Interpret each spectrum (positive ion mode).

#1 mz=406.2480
strong (>30%): 105.0710 [C8H9+] 297.1911 [C13H29O7+]
medium (5-30%): 67.0550 [C5H7+] 79.0549 [C6H7+] 81.0707 [C6H9+] 91.0550 [C7H7+] 93.0706 [C7H9+] 95.0864 [C7H11+] 119.0867 [C9H11+] 361.1887 [C17H29O8+ (loss of C2H7N)]
Annotation: Tentative composition C19H36NO8+. This spectrum alone may not be enough to confirm it. Estimated probability 0.53. It comes off at 7.0 min.

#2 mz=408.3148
strong (>30%): 337.2549 [C24H33O+ (loss of H9NO3)] 355.2658 [C24H35O2+ (loss of 2 H2O + NH3)] 373.2763 [C24H37O3+ (loss of H2O + NH3)]
medium (5-30%): 81.0705 [C6H9+] 93.0708 [C7H9+] 95.0864 [C7H11+] 119.0866 [C9H11+] 133.1026 [C10H13+] 147.1184 [C11H15+] 408.3128 [precursor]
Annotation: Likely formula C24H38O4 ([M+NH4]+, ion C24H42NO4+). Likely class: Steroids and steroid derivatives. This scan alone may not settle the call. Estimated probability 0.77. It comes off at 7.0 min.
Possible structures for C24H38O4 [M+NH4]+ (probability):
7alpha-hydroxy-3-oxo-5beta-cholan-24-oate, CC(CCC(=O)O)C1CCC2C3C(O)CC4CC(=O)CCC4(C)C3CCC12C (0.22)
12alpha-hydroxy-3-oxo-5beta-cholan-24-oate, CC(CCC(=O)O)C1CCC2C3CCC4CC(=O)CCC4(C)C3CC(O)C12C (0.20)
CC(CCC(=O)O)C1CCC2C3CC(=O)C4CC(O)CCC4(C)C3CCC12C (0.10)
1alpha-Hydroxy-3-oxo-5beta-cholan-24-oic Acid, CC(CCC(=O)O)C1CCC2C3CCC4CC(=O)CC(O)C4(C)C3CCC12C (0.04)
7-Ketoisodeoxycholic acid, CC(CCC(=O)O)C1CCC2C3C(=O)CC4CCCCC4(C)C3CC(O)C12C (0.04)
none of these (0.40)

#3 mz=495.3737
strong (>30%): 81.0707 [C6H9+] 165.0927 [C10H13O2+]
medium (5-30%): 67.0550 [C5H7+] 69.0706 [C5H9+] 93.0708 [C7H9+] 95.0865 [C7H11+] 99.0813 [C6H11O+] 109.1022 [C8H13+] 149.0977 [C10H13O+] 441.3406 [C29H45O3+ (loss of 3 H2O)]
Annotation: Tentative composition C29H51O6+. Another ion of the same compound would help confirm this. Estimated probability 0.78. It comes off at 7.0 min.

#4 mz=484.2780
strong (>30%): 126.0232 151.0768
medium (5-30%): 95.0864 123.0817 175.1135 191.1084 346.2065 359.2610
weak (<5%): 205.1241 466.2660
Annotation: Low-mass fragments fit 95.0864 C7H11+. Ranked ion formulas (unconfirmed): C25H42NO6S+, score 0.15. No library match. It comes off at 7.0 min.

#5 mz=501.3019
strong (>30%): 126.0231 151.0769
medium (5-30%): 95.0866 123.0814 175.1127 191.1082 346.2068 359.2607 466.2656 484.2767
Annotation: Precursor loses NH3 to 484.2767, H2O + NH3 to 466.2656. Low-mass fragments fit 95.0866 C7H11+. Ranked ion formulas (unconfirmed): C25H45N2O6S+, score 0.42. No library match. It comes off at 7.0 min.

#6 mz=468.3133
strong (>30%): 86.0973 [C5H12N+] 104.1080 [C5H14NO+] 184.0752 468.3128 [precursor]
medium (5-30%): 57.0707 [C4H9+] 60.0816 [C3H10N+] 95.0864 [C7H11+] 125.0011 [C2H6O4P+] 271.2297 450.3017 [C22H45NO6P+ (loss of H2O)]
Annotation: Tentative composition C22H47NO7P+. This scan alone may not settle the call. Estimated probability 0.89. It comes off at 7.0 min.

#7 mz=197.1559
strong (>30%): 57.0707 [C4H9+] 141.0925 [C8H13O2+ (loss of C4H8)] 197.1553 [precursor]
medium (5-30%): 83.0499 [C5H7O+] 95.0864 [C7H11+] 123.0814 [C8H11O+ (loss of C4H10O)]
weak (<5%): 93.0711 [C7H9+] 135.0363 141.0648
Annotation: Tentative composition C12H21O2+. This scan alone may not settle the call. Estimated probability 0.73. It comes off at 7.1 min.
Possible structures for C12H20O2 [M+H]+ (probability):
2-tert-butyl-5,5-dimethylcyclohexane-1,3-dione, CC1(C)CC(=O)C(C(C)(C)C)C(=O)C1 (0.28)
5,5-dimethyl-3-(2-methylpropoxy)cyclohex-2-en-1-one, CC(C)COC1=CC(=O)CC(C)(C)C1 (0.04)
none of these (0.68)

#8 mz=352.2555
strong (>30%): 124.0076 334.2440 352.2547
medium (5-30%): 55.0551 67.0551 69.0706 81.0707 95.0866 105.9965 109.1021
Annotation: Precursor loses H2O to 334.2440. Low-mass fragments fit 109.1021 C8H13+, 95.0866 C7H11+, 81.0707 C6H9+, 69.0706 C5H9+, 67.0551 C5H7+, 55.0551 C4H7+. Ranked ion formulas (unconfirmed): C17H38NO4S+, score 0.38. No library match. It comes off at 7.1 min.

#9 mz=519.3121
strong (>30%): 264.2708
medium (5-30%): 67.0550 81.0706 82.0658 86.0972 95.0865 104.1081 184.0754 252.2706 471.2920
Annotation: Low-mass fragments fit 104.1081 C5H14NO+, 95.0865 C7H11+, 86.0972 C5H12N+, 82.0658 C5H8N+, 81.0706 C6H9+, 67.0550 C5H7+. No confident formula. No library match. It comes off at 7.1 min.

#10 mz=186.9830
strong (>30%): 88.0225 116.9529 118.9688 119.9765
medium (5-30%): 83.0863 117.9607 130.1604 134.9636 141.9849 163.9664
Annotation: Likely inorganic or metal-containing ion. Estimated probability 0.80. It comes off at 7.1 min.

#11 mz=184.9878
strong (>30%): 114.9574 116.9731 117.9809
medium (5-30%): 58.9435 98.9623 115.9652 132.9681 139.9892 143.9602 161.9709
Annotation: Likely inorganic or metal-containing ion. Estimated probability 0.80. It comes off at 7.1 min.

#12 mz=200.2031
strong (>30%): 200.2029 [precursor]
medium (5-30%): 57.0706 [C4H9+] 71.0498 [C4H7O+] 74.0972 [C4H12N+] 88.0765 [C4H10NO+] 128.9521 130.1604 [C8H20N+ (loss of C4H6O)] 144.1395 [C8H18NO+ (loss of C4H8)]
weak (<5%): 55.9352 70.0659 [C4H8N+]
Annotation: Likely formula C12H25NO ([M+H]+, ion C12H26NO+). This scan alone may not settle the call. Estimated probability 0.80. It comes off at 7.1 min.
Possible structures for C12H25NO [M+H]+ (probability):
N,N-dibutylbutanamide, CCCCN(CCCC)C(=O)CCC (0.35)
none of these (0.65)

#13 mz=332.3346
strong (>30%): 58.0659 [C3H8N+] 91.0551 [C7H7+] 332.3340 [precursor]
medium (5-30%): 240.2709 [C16H34N+ (loss of C7H8)]
weak (<5%): 55.0550 93.0706 [C7H9+] 121.1024 [C9H13+] 203.1291 259.1918 268.8690
Annotation: Tentatively dodecyl-[(4-ethylphenyl)methyl]-dimethylazanium, CCCCCCCCCCCC[N+](C)(C)Cc1ccc(CC)cc1 or a related isomer (C23H42N, [M]+). Likely class: Benzene and substituted derivatives. This scan alone may not settle the call. Estimated probability 0.64. It comes off at 7.2 min.
Possible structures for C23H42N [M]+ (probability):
dodecyl-[(4-ethylphenyl)methyl]-dimethylazanium, CCCCCCCCCCCC[N+](C)(C)Cc1ccc(CC)cc1 (0.64)
none of these (0.36)

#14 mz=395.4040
strong (>30%): 58.0659 [C3H8N+] 84.0816 [C5H10N+] 123.1180 [C9H15+] 395.4028 [precursor]
medium (5-30%): 81.0707 [C6H9+]
weak (<5%): 57.0706 [C4H9+] 95.0864 256.2650 [C16H34NO+] 322.3135 [C21H40NO+ (loss of C4H11N)] 378.3754 [C25H48NO+ (loss of NH3)]
Annotation: Tentatively N-(2,2,6,6-tetramethylpiperidin-4-yl)hexadecanamide, CCCCCCCCCCCCCCCC(=O)NC1CC(C)(C)NC(C)(C)C1 or a related isomer (C25H50N2O, [M+H]+). This scan alone may not settle the call. Estimated probability 0.61. It comes off at 7.2 min.
Possible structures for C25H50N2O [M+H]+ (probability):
N-(2,2,6,6-tetramethylpiperidin-4-yl)hexadecanamide, CCCCCCCCCCCCCCCC(=O)NC1CC(C)(C)NC(C)(C)C1 (0.61)
none of these (0.39)

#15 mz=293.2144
strong (>30%): 151.1133 [C10H15O+] 293.2138 [precursor]
medium (5-30%): 55.0550 [C4H7+] 67.0550 [C5H7+] 79.0549 [C6H7+] 81.0342 [C5H5O+] 81.0708 [C6H9+] 95.0501 [C6H7O+] 95.0864 [C7H11+] 99.0811 [C6H11O+]
Annotation: The ion is C18H29O3+. This scan alone may not settle the call. Estimated probability 0.94. It comes off at 7.2 min.
Possible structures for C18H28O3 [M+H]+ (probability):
12,13(S)-EOTrE, CCC=CCC1OC1=CC=CCCCCCCCC(=O)O (0.06)
colnelenic acid, CCC=CCC=CC=COC=CCCCCCCC(=O)O (0.03)
8-[5-[(E)-hex-1-enyl]furan-2-yl]octanoic acid, CCCCC=Cc1ccc(CCCCCCCC(=O)O)o1 (0.03)
none of these (0.88)

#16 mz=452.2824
strong (>30%): 62.0608 [C2H8NO+] 69.0707 [C5H9+] 104.1080 [C5H14NO+] 311.2606 [C19H35O3+]
medium (5-30%): 55.0549 [C4H7+] 67.0550 [C5H7+] 83.0863 [C6H11+] 86.0973 [C5H12N+] 95.0860 [C7H11+] 125.0012 [C2H6O4P+]
Annotation: Tentatively the lipid LPE 16:1 (C21H42NO7P, [M+H]+). Estimated probability 0.53. It comes off at 7.2 min.

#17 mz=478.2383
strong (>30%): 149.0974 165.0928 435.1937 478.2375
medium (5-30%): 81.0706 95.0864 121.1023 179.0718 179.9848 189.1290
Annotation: Low-mass fragments fit 121.1023 C9H13+, 95.0864 C7H11+, 81.0706 C6H9+. No confident formula. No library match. It comes off at 7.2 min.

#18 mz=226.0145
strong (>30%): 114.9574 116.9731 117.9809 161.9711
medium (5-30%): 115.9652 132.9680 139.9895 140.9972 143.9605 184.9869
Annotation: Likely inorganic or metal-containing ion. Estimated probability 0.80. It comes off at 7.3 min.

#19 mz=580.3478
strong (>30%): 76.0223 [C2H6NS+] 81.0707 [C6H9+] 95.0865 [C7H11+] 162.0234 [C5H8NO3S+] 179.0502
medium (5-30%): 69.0706 [C5H9+] 116.0179 [C4H6NOS+] 121.1028 [C9H13+] 233.0603 308.0950
Annotation: Likely formula C30H49N3O6S ([M+H]+, ion C30H50N3O6S+). Likely class: Carboxylic acids and derivatives. This scan alone may not settle the call. Estimated probability 0.81. It comes off at 7.3 min.
Possible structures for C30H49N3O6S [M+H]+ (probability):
CC(C)=CCCC(C)=CCCC(C)=CCCC(C)=CCSCC(NC(=O)CCC(N)C(=O)O)C(=O)NCC(=O)O (0.34)
CC(C)=CCCC(C)=CCCC(C)=CCCC(C)=CCNC(CCC(=O)NC(CS)C(=O)NCC(=O)O)C(=O)O (0.10)
none of these (0.56)

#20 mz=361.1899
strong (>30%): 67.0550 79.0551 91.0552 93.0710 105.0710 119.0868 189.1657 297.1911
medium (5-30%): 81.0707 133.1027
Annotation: Low-mass fragments fit 93.0710 C7H9+, 81.0707 C6H9+, 79.0551 C6H7+, 67.0550 C5H7+. Ranked ion formulas (unconfirmed): C17H29O8+, score 0.12. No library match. It comes off at 7.3 min.

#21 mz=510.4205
strong (>30%): 149.0976 [C10H13O+] 151.0768 [C9H11O2+] 189.1292 [C13H17O+] 411.3667 [C29H47O+ (loss of CH9NO4)] 429.3378 [C28H45O3+ (loss of C2H11NO2)]
medium (5-30%): 95.0864 [C7H11+] 191.1089 [C12H15O2+] 203.1453 [C14H19O+] 205.1239 [C13H17O2+] 377.3239
Annotation: Tentative composition C30H56NO5+. This scan alone may not settle the call. Estimated probability 0.71. It comes off at 7.3 min.

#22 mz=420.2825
strong (>30%): 57.0707 [C4H9+] 71.0863 [C5H11+] 134.0284 [C4H8NO2S+] 179.0389 [C6H11O4S+] 210.0816 [C7H16NO4S+] 285.2450 [C17H33O3+] 420.2815 [precursor]
medium (5-30%): 85.1019 [C6H13+] 95.0864 [C7H11+] 174.0601 [C7H12NO2S+]
Annotation: Likely formula C21H41NO5S ([M+H]+, ion C21H42NO5S+). Likely class: Carboxylic acids and derivatives. Estimated probability 0.89. It comes off at 7.3 min.
Possible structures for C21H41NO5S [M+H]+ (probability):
CCCCCCCCCCCCCC(=O)OCC(O)CSCC(NC)C(=O)O (in silico) (0.12)
none of these (0.88)

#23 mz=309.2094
strong (>30%): 165.0927 [C10H13O2+] 193.1243 [C12H17O2+] 291.1982 [C18H27O3+ (loss of H2O)]
medium (5-30%): 55.0550 [C4H7+] 67.0549 [C5H7+] 79.0551 [C6H7+] 81.0706 [C6H9+] 107.0866 [C8H11+] 151.1131 [C10H15O+] 171.1035 [C9H15O3+]
Annotation: Likely formula C18H28O4 ([M+H]+, ion C18H29O4+). This scan alone may not settle the call. Estimated probability 0.79. It comes off at 7.3 min.

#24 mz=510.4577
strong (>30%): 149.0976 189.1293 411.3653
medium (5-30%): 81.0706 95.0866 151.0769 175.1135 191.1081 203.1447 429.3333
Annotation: Low-mass fragments fit 95.0866 C7H11+, 81.0706 C6H9+. Ranked ion formulas (unconfirmed): C31H60NO4+, score 0.29. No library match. It comes off at 7.3 min.

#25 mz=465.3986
strong (>30%): 149.0977 [C10H13O+] 189.1294 [C13H17O+]
medium (5-30%): 81.0706 [C6H9+] 95.0865 [C7H11+] 121.1026 [C9H13+] 151.0768 [C9H11O2+] 175.1139 [C12H15O+] 191.1091 [C12H15O2+] 203.1451 [C14H19O+] 411.3663 [C29H47O+ (loss of 3 H2O)]
Annotation: Likely formula C29H52O4 ([M+H]+, ion C29H53O4+). Estimated probability 0.75. It comes off at 7.3 min.

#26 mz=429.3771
strong (>30%): 149.0976 [C10H13O+] 189.1293 [C13H17O+]
medium (5-30%): 121.1023 [C9H13+] 174.1057 175.1135 [C12H15O+] 203.1452 [C14H19O+] 411.3671 [C29H47O+ (loss of H2O)]
weak (<5%): 69.0708 [C5H9+] 93.0710 [C7H9+] 95.0865 [C7H11+]
Annotation: The ion is C29H49O2+. Likely class: Prenol lipids. This scan alone may not settle the call. Estimated probability 0.93. It comes off at 7.3 min.
Possible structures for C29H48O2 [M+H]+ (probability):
CC(C)=CCCC(C)CCCC(C)CCCC1(C)CCc2c(C)c(O)c(C)c(C)c2O1 (0.08)
Cc1cc(C)c2c(c1C)OC(C)(CCCC(C)CCCC(C)CCCC1(C)CO1)CC2 (in silico) (0.05)
Cc1cc(C)c2c(c1C)OC(C)(CCCC(C)CCCC(C)CCCC(C)C=O)CC2 (in silico) (0.03)
none of these (0.84)

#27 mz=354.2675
strong (>30%): 165.0927 [C10H13O2+] 291.1980 [C18H27O3+ (loss of C2H9NO)]
medium (5-30%): 79.0550 [C6H7+] 86.8633 93.0708 [C7H9+] 103.0763 [C5H11O2+] 107.0867 [C8H11+] 171.1037 [C9H15O3+] 250.7475 309.2088 [C18H29O4+ (loss of C2H7N)]
Annotation: Likely formula C20H32O4 ([M+NH4]+, ion C20H36NO4+). Likely class: Fatty Acyls. Estimated probability 0.90. It comes off at 7.3 min.
Possible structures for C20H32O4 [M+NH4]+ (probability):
CCCCCc1ccc(C(=O)CCCCCCCC(=O)OCC)o1 (in silico) (0.18)
none of these (0.82)

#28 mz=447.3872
strong (>30%): 149.0976 [C10H13O+] 189.1293 [C13H17O+]
medium (5-30%): 174.1061 175.1137 [C12H15O+] 203.1448 [C14H19O+] 411.3673 [C29H47O+ (loss of 2 H2O)]
weak (<5%): 69.0704 [C5H9+] 81.0707 [C6H9+] 93.0708 [C7H9+] 95.0863 [C7H11+]
Annotation: Likely formula C29H50O3 ([M+H]+, ion C29H51O3+). Likely class: Prenol lipids. Estimated probability 0.84. It comes off at 7.3 min.
Possible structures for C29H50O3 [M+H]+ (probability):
Tocopherylquinone, CC1=C(C)C(=O)C(CCC(C)(O)CCCC(C)CCCC(C)CCCC(C)C)=C(C)C1=O (0.30)
Cc1c(C)c2c(c(C)c1O)CCC(C)(CCCC(C)CCCC(C)CCCC(C)(C)O)O2 (0.08)
Cc1c(C)c2c(c(C)c1O)CCC(C)(CCCC(C)CCCC(C)CCC(O)C(C)C)O2 (0.03)
Cc1cc(C)c2c(c1C)OC(C)(CCCC(C)CCCC(C)(O)CCCC(C)(C)O)CC2 (in silico) (0.03)
none of these (0.56)

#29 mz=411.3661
strong (>30%): 149.0977 [C10H13O+] 189.1293 [C13H17O+]
medium (5-30%): 69.0707 [C5H9+] 81.0707 [C6H9+] 84.0816 121.1023 [C9H13+] 174.1058 175.1135 [C12H15O+] 203.1452 [C14H19O+] 411.3656 [precursor]
Annotation: Tentatively CC(C)=CCCC(C)CCCC(C)=CCCC1(C)CCc2cc(C)c(C)c(C)c2O1 or a related isomer (C29H46O, [M+H]+). Likely class: Prenol lipids. Estimated probability 0.51. It comes off at 7.4 min.
Possible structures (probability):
CC(C)=CCCC(C)CCCC(C)=CCCC1(C)CCc2cc(C)c(C)c(C)c2O1 as [M+H]+ (0.09)
CC(C)=CCCC(C)CCCC(C)CCCC1(C)CCc2c(C)c(O)c(C)c(C)c2O1 as [M+H-H2O]+ (0.06)
CC(C)=CCCC(C)CCCC(C)=CCCC1(C)CCc2c(C)cc(C)c(C)c2O1 as [M+H]+ (in silico) (0.03)
none of these (0.82)

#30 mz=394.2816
strong (>30%): 69.0706 [C5H9+] 81.0707 [C6H9+] 93.0708 [C7H9+] 95.0865 [C7H11+] 107.0866 [C8H11+] 109.1023 [C8H13+] 122.0283 [C3H8NO2S+]
medium (5-30%): 121.1024 [C9H13+] 123.1180 [C9H15+] 149.1340 [C11H17+]
Annotation: Tentatively S-geranylgeranyl-cysteine, CC(C)=CCCC(C)=CCCC(C)=CCCC(C)=CCSCC(N)C(=O)O (C23H39NO2S, [M+H]+). Likely class: Prenol lipids. Estimated probability 0.59. It comes off at 7.4 min.
Possible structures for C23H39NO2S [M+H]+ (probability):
S-geranylgeranyl-cysteine, CC(C)=CCCC(C)=CCCC(C)=CCCC(C)=CCSCC(N)C(=O)O (0.59)
CC(C)=CCCC(C)=CCC(C=C(C)CCC=C(C)C)SCC(N)C(=O)O (0.06)
CC(C)=CCCC(C)=CCCC(C)=CCCC(C)=CCNC(CS)C(=O)O (0.05)
CC(C)=CCCC(C)=CCCC(C)=CCCC(C)=CCOC(=O)C(N)CS (0.03)
none of these (0.27)

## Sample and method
Source: Mus musculus
Instrument: Q Exactive
Study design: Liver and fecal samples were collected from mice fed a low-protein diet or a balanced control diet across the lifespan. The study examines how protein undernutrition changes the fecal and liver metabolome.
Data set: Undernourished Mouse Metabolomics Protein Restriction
